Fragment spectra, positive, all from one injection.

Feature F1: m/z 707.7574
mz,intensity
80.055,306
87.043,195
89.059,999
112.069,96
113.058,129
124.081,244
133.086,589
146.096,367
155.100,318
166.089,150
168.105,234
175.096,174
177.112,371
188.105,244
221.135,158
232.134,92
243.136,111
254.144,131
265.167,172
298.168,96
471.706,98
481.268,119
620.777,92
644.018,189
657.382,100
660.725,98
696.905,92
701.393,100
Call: Small ions: 146.096 C10H12N+, 89.059 C4H9O2+. Often a marker: 89.059 (polyethylene glycol unit); isomers are possible. Formula: undetermined. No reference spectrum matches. Retention time: 4.4 min.

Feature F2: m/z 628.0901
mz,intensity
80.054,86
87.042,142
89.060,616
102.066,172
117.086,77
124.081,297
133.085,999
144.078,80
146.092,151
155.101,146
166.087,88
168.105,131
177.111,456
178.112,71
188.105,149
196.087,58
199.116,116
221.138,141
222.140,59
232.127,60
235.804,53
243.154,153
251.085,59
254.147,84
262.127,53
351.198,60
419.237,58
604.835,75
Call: Small ions: 146.092 C5H12N3O2+, 102.066 C3H8N3O+, 89.060 C4H9O2+. Often a marker: 89.060 (polyethylene glycol unit); isomers are possible. Formula: undetermined. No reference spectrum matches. Retention time: 4.4 min.

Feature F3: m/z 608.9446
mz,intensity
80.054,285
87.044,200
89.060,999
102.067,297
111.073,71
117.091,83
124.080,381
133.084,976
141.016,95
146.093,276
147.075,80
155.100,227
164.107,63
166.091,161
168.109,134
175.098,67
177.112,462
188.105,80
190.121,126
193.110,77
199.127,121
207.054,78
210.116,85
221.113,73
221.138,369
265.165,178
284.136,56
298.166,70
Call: Small ions: 164.107 C10H14NO+, 117.091 C6H13O2+, 89.060 C4H9O2+, 87.044 C4H7O2+. Often a marker: 89.060 (polyethylene glycol unit); isomers are possible. Formula: undetermined. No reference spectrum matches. Retention time: 4.4 min.

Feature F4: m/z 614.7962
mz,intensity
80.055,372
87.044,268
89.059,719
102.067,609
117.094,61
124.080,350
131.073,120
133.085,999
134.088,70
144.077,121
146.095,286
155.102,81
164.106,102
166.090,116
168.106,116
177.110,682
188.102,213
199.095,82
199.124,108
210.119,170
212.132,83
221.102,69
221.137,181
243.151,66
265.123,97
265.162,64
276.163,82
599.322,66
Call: Small ions: 89.059 C4H9O2+, 87.044 C4H7O2+. Often a marker: 89.059 (polyethylene glycol unit); isomers are possible. Formula: undetermined. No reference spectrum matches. Retention time: 4.4 min.

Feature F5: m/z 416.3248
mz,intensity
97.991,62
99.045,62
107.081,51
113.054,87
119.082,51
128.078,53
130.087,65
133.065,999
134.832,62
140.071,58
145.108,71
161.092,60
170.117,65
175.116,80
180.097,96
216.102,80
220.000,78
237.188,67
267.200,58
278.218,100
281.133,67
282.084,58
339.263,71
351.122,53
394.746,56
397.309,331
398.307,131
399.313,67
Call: Small ions: 140.071 C7H10NO2+, 130.087 C6H12NO2+, 107.081 C3H11N2O2+. Formula: undetermined. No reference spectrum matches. Retention time: 5.4 min.

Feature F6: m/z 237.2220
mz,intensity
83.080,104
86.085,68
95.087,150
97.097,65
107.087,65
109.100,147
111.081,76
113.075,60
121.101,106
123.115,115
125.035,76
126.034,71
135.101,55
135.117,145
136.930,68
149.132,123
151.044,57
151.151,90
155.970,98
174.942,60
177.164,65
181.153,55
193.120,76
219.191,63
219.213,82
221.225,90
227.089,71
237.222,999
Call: The ion is C16H29O+. Retention time: 6.4 min.

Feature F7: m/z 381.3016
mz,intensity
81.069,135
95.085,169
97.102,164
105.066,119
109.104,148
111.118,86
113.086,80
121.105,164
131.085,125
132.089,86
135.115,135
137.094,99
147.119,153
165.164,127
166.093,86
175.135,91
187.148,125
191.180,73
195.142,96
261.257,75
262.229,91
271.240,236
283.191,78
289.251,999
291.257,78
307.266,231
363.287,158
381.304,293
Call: Tentatively the lipid MG 20:3 (C23H40O4, [M+H]+). (p = 0.56). Retention time: 6.9 min.
Peaks: 363.287 C23H39O3+ loss of H2O | 289.251 C20H33O+ loss of C3H8O3 | 283.191 C16H27O4+ loss of C7H14 | 271.240 C20H31+ | 261.257 C19H33+ | 187.148 C14H19+ | 165.164 C12H21+ | 131.085 C10H11+ | 95.085 C7H11+ | 81.069 C6H9+

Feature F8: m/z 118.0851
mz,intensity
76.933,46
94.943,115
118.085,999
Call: Likely inorganic or metal-containing ion. This scan alone may not settle the call. (p = 0.69). Retention time: 8.1 min.

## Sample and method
Organism or sample type: Homo sapiens
Acquired on: impact
Extract: ethanol-water (9:1)
Time: day 12
Method: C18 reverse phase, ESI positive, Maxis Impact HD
Clinical group: healthy
Material: feces
Study: Malawi Legume Study
